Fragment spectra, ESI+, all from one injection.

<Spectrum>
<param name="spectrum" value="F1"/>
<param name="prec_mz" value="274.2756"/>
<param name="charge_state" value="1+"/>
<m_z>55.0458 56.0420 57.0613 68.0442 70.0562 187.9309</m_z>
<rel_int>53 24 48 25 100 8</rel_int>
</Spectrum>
Composition C16H36NO2+; not identified further. A better scan would help confirm this. Some main peaks are unassigned, so the spectrum may be mixed. It comes off at 1.9 min.

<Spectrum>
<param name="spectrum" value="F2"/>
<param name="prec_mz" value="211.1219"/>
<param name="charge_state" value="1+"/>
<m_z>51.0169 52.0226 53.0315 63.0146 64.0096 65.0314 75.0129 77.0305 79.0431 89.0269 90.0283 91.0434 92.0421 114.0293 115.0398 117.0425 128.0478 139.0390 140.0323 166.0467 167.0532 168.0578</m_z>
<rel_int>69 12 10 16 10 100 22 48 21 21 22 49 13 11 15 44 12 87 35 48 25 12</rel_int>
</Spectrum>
Best ion formula, uncertain: C14H15N2+. A better scan would help confirm this. Some main peaks are unassigned, so the spectrum may be mixed. It comes off at 1.9 min.

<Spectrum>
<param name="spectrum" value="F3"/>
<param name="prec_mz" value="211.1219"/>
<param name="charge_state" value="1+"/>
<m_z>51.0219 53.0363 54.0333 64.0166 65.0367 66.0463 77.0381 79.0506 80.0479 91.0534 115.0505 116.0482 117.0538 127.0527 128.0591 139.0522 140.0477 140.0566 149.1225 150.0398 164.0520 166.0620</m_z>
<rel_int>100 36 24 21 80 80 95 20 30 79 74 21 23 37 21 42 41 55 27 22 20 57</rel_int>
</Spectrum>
Best ion formula, uncertain: C14H15N2+. Confidence 0.58. It comes off at 2.0 min.
Peak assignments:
- 140.0477 = C10H6N+ loss of C4H9N
- 139.0522 = C11H7+ loss of C3H8N2
- 127.0527 = C10H7+ loss of C4H8N2
- 116.0482 = C8H6N+ loss of C6H9N
- 91.0534 = C7H7+
- 80.0479 = C5H6N+
- 77.0381 = C6H5+
- 64.0166 = C4H2N+
- 54.0333 = C3H4N+
- 51.0219 = C4H3+

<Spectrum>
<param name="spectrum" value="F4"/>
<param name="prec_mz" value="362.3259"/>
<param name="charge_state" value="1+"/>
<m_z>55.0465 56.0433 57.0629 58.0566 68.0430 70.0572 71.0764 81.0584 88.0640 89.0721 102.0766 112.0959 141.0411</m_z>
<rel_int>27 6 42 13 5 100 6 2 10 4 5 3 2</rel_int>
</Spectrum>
Best ion formula, uncertain: C20H44NO4+. A better scan would help confirm this. Some main peaks are unassigned, so the spectrum may be mixed. It comes off at 2.0 min.

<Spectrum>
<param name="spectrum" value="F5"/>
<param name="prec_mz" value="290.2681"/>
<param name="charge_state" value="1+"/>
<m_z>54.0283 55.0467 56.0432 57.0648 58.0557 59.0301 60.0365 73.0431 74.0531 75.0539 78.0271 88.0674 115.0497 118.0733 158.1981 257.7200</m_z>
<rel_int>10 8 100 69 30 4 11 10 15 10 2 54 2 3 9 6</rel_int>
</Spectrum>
Best ion formula, uncertain: C16H36NO3+. This ion alone may not settle the call. Some main peaks are unassigned, so the spectrum may be mixed. It comes off at 2.0 min.

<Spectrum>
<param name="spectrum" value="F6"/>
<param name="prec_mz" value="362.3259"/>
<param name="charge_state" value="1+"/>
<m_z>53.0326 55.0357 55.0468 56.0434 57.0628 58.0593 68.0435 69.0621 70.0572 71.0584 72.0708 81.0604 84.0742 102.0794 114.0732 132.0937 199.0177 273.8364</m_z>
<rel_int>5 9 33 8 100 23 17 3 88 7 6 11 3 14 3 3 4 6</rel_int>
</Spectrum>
Best ion formula, uncertain: C20H44NO4+. A better scan would help confirm this. Some main peaks are unassigned, so the spectrum may be mixed. It comes off at 2.0 min.

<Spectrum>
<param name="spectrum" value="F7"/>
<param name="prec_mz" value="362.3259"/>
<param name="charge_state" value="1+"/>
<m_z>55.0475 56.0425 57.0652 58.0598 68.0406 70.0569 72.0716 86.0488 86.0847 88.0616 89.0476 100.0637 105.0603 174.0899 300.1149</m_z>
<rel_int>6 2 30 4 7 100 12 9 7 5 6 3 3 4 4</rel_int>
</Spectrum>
Best ion formula, uncertain: C20H44NO4+. A better scan would help confirm this. Some main peaks are unassigned, so the spectrum may be mixed. It comes off at 2.1 min.

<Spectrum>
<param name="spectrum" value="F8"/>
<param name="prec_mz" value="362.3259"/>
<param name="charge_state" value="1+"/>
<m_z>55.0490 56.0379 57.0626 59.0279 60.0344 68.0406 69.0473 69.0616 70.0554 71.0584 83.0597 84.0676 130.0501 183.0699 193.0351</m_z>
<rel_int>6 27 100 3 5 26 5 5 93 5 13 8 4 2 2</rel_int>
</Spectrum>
Best ion formula, uncertain: C20H44NO4+. A better scan would help confirm this. Some main peaks are unassigned, so the spectrum may be mixed. It comes off at 2.1 min.

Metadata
Species: Antarctic bacteria
Acquired on: Agilent QTOF
Study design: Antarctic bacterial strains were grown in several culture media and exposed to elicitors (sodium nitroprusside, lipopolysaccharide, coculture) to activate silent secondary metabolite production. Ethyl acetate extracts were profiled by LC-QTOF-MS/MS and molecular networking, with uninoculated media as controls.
Treatment: sodium nitroprusside (SNP)
Medium: ISP4
Study: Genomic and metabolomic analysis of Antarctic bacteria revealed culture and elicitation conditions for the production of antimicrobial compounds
